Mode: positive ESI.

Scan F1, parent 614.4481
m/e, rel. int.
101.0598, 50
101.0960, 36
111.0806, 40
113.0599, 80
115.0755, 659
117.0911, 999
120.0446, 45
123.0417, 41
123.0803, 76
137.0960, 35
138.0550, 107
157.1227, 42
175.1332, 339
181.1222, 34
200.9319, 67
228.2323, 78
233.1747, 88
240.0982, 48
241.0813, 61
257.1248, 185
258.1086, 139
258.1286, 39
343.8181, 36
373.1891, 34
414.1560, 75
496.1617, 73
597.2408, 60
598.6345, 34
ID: Best ion formula, uncertain: C30H64NO11+. Estimated probability 0.58. Retention time: 6.2 min.
Peaks:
- 101.0598: C5H9O2+
- 111.0806: C7H11O+
- 113.0599: C6H9O2+
- 115.0755: C6H11O2+
- 117.0911: C6H13O2+
- 120.0446: C7H6NO+
- 123.0803: C8H11O+
- 138.0550: C7H8NO2+
- 157.1227: C9H17O2+
- 175.1332: C9H19O3+
- 228.2323: C14H30NO+
- 233.1747: C12H25O4+

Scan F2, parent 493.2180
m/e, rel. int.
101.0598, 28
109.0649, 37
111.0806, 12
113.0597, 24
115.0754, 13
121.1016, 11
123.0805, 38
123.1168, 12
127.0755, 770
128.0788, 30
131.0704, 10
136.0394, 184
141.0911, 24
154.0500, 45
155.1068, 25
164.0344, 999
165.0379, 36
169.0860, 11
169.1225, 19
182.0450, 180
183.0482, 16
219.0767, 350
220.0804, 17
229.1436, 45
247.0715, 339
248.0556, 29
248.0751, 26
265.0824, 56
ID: Ion C24H33N2O9+, likely [M+H]+ of C24H32N2O9; structure open. Class: Benzene and substituted derivatives. Estimated probability 0.97. Retention time: 6.2 min.
Peaks:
- 127.0755: C7H11O2+
- 136.0394: C7H6NO2+
- 154.0500: C7H8NO3+
- 164.0344: C8H6NO3+
- 182.0450: C8H8NO4+
- 219.0767: C11H11N2O3+
- 229.1436: C12H21O4+
- 247.0715: C12H11N2O4+
- 265.0824: C12H13N2O5+
Ranked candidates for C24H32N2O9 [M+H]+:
- 0.21 CC=C(NC(=O)c1cccc(NC=O)c1O)C(=O)OC(C)C(OC(=O)C(C)CC)C(CC)C(=O)O
- 0.04 Antimycin A5b, CCC1C(=O)OC(C)C(NC(=O)c2cccc(NC=O)c2O)C(=O)OC(C)C1OC(=O)CC(C)C
- 0.75 not listed

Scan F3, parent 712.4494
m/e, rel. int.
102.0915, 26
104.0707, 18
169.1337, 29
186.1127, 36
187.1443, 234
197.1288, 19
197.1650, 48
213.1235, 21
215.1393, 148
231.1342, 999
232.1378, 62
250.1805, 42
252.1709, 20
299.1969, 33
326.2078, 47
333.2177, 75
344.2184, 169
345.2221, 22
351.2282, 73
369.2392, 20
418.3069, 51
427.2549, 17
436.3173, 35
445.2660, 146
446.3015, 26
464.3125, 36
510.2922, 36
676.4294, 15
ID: Not annotated. Retention time: 6.1 min.

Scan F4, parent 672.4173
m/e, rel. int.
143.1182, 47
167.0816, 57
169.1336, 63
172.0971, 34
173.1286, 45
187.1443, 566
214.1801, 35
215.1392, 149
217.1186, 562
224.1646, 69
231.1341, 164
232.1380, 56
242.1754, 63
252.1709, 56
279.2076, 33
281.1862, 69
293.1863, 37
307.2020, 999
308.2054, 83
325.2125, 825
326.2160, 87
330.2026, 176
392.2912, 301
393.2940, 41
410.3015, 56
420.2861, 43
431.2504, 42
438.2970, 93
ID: Small ions: 169.1336 C9H17N2O+, 167.0816 C8H11N2O2+. Candidate ion formulas, none certain: C32H58N5O10+ 0.22. Retention time: 6.0 min.

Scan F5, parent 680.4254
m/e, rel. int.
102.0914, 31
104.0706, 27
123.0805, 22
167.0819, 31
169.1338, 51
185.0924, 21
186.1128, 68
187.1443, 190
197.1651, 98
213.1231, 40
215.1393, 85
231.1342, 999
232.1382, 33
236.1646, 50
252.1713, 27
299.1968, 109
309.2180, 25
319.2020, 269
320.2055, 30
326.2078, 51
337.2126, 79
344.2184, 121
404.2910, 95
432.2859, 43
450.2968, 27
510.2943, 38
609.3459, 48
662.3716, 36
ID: Small ions: 169.1338 C9H17N2O+. Candidate ion formulas, none certain: C39H58N3O7+ 0.10. Retention time: 5.6 min.

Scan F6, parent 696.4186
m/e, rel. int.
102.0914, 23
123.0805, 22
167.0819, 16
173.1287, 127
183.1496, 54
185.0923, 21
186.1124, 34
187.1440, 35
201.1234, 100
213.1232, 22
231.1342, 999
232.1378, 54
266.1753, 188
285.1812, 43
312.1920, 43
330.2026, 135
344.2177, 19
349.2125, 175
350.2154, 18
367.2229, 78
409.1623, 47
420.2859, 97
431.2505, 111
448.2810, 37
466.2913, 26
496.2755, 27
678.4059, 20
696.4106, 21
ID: Candidate ion formulas, none certain: C37H59N3NaO8+ 0.59. The first would be C37H59N3O8 as [M+Na]+. If C37H59N3NaO8+: assigned ions: 431.2505 C22H36N2NaO5+, 420.2859 C23H38N3O4+, 409.1623 C22H26NaO6+, 367.2229 C19H31N2O5+, 349.2125 C19H29N2O4+, 330.2026 C15H28N3O5+, 312.1920 C15H26N3O4+, 285.1812 C14H25N2O4+, 266.1753 C15H24NO3+, 231.1342 C10H19N2O4+, 183.1496 C10H19N2O+, 173.1287 C8H17N2O2+. Retention time: 5.9 min.

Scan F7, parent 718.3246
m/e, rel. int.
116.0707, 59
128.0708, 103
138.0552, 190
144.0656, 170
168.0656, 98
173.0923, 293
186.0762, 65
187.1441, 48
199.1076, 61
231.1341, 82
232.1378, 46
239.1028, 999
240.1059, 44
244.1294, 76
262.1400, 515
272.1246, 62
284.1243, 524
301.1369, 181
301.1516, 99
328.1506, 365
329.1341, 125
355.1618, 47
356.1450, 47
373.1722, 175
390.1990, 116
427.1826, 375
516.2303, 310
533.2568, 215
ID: Small ions: 173.0923 C7H13N2O3+, 168.0656 C8H10NO3+, 144.0656 C6H10NO3+, 138.0552 C7H8NO2+, 128.0708 C6H10NO2+, 116.0707 C5H10NO2+. Candidate ion formulas, none certain: C28H52N3O18+ 0.44; C29H56N3O13S2+ 0.09. Retention time: 6.1 min.

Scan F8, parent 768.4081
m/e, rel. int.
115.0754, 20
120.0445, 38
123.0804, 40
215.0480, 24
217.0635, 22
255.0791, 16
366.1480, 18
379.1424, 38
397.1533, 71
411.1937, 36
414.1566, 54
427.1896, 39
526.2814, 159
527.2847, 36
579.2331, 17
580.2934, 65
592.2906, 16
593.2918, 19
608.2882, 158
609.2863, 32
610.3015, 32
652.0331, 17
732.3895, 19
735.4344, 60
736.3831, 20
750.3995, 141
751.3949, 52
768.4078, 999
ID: Precursor loses H2O to 750.3995, CH4O to 736.3831. Small ions: 123.0804 C8H11O+, 115.0754 C6H11O2+. Retention time: 5.5 min.

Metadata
Source: Streptomyces sp.
Instrument: Q Exactive
Material: culture extract
Medium: ISP-2 agar
Time: 14 days
Method: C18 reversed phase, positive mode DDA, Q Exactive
Extract: methanol
Project: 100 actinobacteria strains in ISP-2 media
